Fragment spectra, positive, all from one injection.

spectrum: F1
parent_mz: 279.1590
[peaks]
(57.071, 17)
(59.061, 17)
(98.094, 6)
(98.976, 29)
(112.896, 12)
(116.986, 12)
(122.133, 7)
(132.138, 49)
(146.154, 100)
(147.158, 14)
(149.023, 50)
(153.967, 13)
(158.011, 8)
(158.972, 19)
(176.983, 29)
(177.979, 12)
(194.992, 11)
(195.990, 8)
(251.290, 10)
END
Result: Composition C16H23O4+; not identified further. Some main peaks are unassigned, so the spectrum may be mixed. tR 12.8 min. CE 30.

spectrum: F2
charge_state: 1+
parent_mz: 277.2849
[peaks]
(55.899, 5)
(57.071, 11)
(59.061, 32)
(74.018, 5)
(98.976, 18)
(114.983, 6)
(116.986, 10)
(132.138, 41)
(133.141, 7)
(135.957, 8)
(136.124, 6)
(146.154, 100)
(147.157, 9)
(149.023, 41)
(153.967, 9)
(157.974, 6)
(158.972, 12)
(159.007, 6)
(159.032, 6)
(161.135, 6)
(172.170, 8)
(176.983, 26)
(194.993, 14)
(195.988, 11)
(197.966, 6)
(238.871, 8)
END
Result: Small ions: 146.154 C8H20NO+, 132.138 C7H18NO+, 57.071 C4H9+. tR 12.8 min. CE 30.

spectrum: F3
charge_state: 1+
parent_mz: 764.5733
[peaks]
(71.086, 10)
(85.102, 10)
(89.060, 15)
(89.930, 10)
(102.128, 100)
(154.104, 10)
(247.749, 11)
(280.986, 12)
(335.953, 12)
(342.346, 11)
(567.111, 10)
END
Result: Small ions: 102.128 C6H16N+, 89.060 C4H9O2+, 85.102 C6H13+, 71.086 C5H11+. Often a marker: 89.060 (polyethylene glycol unit); isomers are possible. tR 12.8 min. CE 30.

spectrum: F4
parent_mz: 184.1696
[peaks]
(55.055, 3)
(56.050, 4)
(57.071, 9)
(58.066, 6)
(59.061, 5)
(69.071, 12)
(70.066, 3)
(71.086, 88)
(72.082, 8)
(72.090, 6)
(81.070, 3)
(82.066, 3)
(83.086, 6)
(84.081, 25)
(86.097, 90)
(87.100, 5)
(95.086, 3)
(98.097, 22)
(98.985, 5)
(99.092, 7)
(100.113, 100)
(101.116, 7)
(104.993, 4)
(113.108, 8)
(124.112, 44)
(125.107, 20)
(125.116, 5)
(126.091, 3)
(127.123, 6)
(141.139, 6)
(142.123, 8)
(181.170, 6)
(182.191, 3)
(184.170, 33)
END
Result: Likely formula C11H21NO ([M+H]+, ion C11H22NO+). The spectrum may be mixed. tR 12.8 min. CE 30.
Annotated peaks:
  184.170 C11H22NO+ (precursor)
  142.123 C8H16NO+ (loss of C3H6)
  124.112 C8H14N+ (loss of C3H8O)
  100.113 C6H14N+ (loss of C5H8O)
  98.097 C6H12N+ (loss of C5H10O)
  86.097 C5H12N+ (loss of C6H10O)
  84.081 C5H10N+
  83.086 C6H11+
  72.082 C4H10N+
  71.086 C5H11+
  69.071 C5H9+
  58.066 C3H8N+
  57.071 C4H9+

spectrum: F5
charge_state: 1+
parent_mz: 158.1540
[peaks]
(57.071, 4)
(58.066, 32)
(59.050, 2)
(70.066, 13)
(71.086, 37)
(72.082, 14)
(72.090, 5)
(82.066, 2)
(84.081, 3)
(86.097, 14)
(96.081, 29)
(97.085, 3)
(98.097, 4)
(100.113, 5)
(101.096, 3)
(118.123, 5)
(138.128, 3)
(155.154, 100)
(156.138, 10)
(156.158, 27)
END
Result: Likely formula C9H19NO ([M+H]+, ion C9H20NO+). tR 12.9 min. CE 30.
Annotated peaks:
  118.123 C6H16NO+ (loss of C3H4)
  100.113 C6H14N+ (loss of C3H6O)
  96.081 C6H10N+ (loss of C3H10O)
  86.097 C5H12N+ (loss of C4H8O)
  72.082 C4H10N+ (loss of C5H10O)
  71.086 C5H11+ (loss of C4H9NO)
  70.066 C4H8N+ (loss of C5H12O)
  58.066 C3H8N+

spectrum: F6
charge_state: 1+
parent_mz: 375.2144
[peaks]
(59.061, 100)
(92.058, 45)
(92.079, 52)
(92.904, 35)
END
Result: Ion formula probably C17H36KO6+. This ion alone may not settle the call. Some main peaks are unassigned, so the spectrum may be mixed. tR 12.9 min. CE 30.

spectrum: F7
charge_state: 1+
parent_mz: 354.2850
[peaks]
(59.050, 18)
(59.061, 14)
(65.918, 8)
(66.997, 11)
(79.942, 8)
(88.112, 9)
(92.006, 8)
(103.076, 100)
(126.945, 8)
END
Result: Ion formula probably C17H40NO6+. A better scan would help confirm this. tR 12.9 min. CE 30.
Annotated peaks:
  103.076 C5H11O2+
  59.050 C3H7O+

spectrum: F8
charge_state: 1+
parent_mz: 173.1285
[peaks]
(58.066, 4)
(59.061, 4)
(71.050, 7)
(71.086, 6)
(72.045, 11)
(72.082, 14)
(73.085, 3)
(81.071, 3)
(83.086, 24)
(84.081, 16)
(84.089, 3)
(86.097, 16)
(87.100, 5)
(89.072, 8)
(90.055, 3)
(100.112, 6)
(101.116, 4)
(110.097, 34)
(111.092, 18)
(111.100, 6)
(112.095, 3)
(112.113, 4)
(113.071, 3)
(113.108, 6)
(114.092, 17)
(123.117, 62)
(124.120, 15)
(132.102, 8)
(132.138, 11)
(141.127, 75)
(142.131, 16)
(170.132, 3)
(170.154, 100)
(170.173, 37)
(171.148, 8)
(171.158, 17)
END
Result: Ion formula probably C8H17N2O2+. The call may need more than this one scan. Some main peaks are unassigned, so the spectrum may be mixed. tR 12.9 min. CE 30.

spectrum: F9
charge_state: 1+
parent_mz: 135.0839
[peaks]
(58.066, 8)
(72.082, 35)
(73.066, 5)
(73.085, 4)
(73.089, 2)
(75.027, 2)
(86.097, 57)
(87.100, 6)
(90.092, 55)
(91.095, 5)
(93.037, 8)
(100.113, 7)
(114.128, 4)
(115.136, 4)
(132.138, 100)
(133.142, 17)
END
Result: Small ions: 73.066 C4H9O+, 72.082 C4H10N+. tR 12.9 min. CE 30.

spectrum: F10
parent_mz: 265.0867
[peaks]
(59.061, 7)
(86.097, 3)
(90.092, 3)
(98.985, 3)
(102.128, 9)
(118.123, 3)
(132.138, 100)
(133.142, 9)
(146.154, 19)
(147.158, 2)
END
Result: Small ions: 102.128 C6H16N+. tR 12.9 min. CE 30.

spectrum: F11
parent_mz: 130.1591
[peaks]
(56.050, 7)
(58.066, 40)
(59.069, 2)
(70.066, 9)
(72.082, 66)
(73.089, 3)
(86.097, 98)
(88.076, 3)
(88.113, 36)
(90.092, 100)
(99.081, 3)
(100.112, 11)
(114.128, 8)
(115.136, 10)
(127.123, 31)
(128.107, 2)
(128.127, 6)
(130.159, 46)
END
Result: Composition C8H20N+; not identified further. tR 12.9 min. CE 30.
Chance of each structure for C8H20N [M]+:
  6% diethyl-methyl-propylazanium, CCC[N+](C)(CC)CC
  4% Tetraethylammonium, CC[N+](CC)(CC)CC
  90% not listed
Annotated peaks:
  130.159 C8H20N+ (precursor)
  114.128 C7H16N+ (loss of CH4)
  100.112 C6H14N+ (loss of C2H6)
  88.113 C5H14N+ (loss of C3H6)
  86.097 C5H12N+ (loss of C3H8)
  72.082 C4H10N+ (loss of C4H10)
  58.066 C3H8N+ (loss of C5H12)

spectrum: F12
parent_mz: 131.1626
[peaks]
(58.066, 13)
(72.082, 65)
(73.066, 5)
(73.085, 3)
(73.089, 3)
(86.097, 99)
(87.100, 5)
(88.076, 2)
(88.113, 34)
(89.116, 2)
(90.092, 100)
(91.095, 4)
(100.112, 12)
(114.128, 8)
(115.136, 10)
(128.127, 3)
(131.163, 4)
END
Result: Composition C8H20N+; not identified further. The selected precursor is its M+1 isotope peak. tR 12.9 min. CE 30.

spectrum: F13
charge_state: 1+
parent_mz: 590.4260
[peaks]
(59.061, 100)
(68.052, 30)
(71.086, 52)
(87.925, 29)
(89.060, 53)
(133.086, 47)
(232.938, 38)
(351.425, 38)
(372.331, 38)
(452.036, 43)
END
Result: Likely formula C31H56O9 ([M+NH4]+, ion C31H60NO9+). Some main peaks are unassigned, so the spectrum may be mixed. tR 13.0 min. CE 30.

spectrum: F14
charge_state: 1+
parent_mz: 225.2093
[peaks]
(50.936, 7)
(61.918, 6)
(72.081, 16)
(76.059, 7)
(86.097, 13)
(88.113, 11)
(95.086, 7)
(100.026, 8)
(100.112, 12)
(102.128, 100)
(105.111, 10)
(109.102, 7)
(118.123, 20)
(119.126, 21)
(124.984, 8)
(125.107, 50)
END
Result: Small ions: 102.128 C6H16N+, 100.112 C6H14N+, 88.113 C5H14N+, 86.097 C5H12N+, 72.081 C4H10N+. tR 13.0 min. CE 30.

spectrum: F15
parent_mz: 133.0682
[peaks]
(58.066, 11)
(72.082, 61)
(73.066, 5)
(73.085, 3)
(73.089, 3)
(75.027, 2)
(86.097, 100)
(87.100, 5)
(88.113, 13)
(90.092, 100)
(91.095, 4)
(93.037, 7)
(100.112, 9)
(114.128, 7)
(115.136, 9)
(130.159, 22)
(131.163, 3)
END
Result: Small ions: 73.066 C4H9O+, 72.082 C4H10N+. The spectrum may be mixed. tR 13.0 min. CE 30.

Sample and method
Organism: Homo sapiens
Instrument: Thermo Q Exactive Orbitrap
Strain: mobilized peripheral blood CD34+ cells
Material: cultured cells
This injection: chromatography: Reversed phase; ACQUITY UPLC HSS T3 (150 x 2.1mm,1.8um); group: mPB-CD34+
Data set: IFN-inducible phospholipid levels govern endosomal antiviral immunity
